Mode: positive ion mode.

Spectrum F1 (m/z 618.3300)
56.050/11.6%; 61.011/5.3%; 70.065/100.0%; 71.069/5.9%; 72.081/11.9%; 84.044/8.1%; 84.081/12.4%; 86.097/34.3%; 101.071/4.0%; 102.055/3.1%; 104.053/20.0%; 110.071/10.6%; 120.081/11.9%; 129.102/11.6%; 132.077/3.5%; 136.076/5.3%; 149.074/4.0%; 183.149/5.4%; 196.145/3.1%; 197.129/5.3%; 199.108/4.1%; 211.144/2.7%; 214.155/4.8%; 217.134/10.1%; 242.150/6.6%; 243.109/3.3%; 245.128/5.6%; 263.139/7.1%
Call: Low-mass fragments fit 136.076 C8H10NO+, 129.102 C6H13N2O+, 120.081 C8H10N+, 110.071 C5H8N3+, 86.097 C5H12N+, 84.081 C5H10N+, 84.044 C4H6NO+, 72.081 C4H10N+, 70.065 C4H8N+, 56.050 C3H6N+. Commonly read as 86.097 (leucine or isoleucine immonium), 70.065 (proline immonium), though other structures fit. No formula scored well. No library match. tR 3.7 min.

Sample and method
Species: Mus musculus
Acquired on: Q Exactive
Study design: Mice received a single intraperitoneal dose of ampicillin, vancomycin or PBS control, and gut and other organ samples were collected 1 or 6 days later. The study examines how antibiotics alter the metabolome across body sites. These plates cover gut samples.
Extract: methanol-water (1:1)
Material: stomach
Method: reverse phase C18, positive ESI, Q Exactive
Title: ABX 3D Mouse Plates 1-16
